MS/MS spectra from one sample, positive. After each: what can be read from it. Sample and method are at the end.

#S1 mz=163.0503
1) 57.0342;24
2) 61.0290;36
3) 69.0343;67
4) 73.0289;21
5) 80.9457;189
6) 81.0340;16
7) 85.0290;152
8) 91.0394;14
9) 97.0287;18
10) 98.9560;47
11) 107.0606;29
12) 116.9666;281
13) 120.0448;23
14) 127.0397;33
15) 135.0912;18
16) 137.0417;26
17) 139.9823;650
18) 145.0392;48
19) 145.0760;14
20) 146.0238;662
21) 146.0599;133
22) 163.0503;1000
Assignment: Tentatively Benzoyleneurea, Oc1nc(O)c2ccccc2n1 (C8H6N2O2, [M+H]+). Retention time: 1.3 min.

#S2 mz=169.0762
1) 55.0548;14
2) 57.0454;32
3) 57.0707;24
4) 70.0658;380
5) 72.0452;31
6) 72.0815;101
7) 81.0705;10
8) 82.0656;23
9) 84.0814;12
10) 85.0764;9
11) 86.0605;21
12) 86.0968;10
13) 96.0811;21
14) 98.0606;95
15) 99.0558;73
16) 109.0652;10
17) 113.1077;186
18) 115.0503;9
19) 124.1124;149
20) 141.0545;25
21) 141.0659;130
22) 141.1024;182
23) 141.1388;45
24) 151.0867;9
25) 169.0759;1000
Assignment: Ion formula probably C11H9N2+. This ion alone may not settle the call. Retention time: 1.3 min.

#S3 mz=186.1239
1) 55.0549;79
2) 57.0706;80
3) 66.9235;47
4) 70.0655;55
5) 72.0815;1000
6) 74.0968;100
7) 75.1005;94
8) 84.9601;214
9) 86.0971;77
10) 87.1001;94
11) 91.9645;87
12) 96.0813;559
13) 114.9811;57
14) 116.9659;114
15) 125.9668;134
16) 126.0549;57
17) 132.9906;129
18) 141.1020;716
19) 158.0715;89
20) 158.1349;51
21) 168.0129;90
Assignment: Ion C8H16N3O2+, likely [M+H]+ of C8H15N3O2; structure open. Confidence 0.79. Retention time: 0.7 min.
Peak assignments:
- m/z 55.0549 C4H7+ (C4H9N3O2 lost)
- m/z 57.0706 C4H9+ (C4H7N3O2 lost)
- m/z 70.0655 C4H8N+ (C4H8N2O2 lost)
- m/z 72.0815 C4H10N+ (C4H6N2O2 lost)
- m/z 74.0968 C4H12N+ (C4H4N2O2 lost)
- m/z 86.0971 C5H12N+ (C3H4N2O2 lost)
- m/z 96.0813 C6H10N+ (C2H6N2O2 lost)
- m/z 126.0549 C6H8NO2+ (C2H8N2 lost)
- m/z 141.1020 C7H13N2O+ (CH3NO lost)

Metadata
Organism: Bacillus subtilis
Treatment: sulfamethoxazole
Title: ChemProp2-Xenobiotic Metabolism
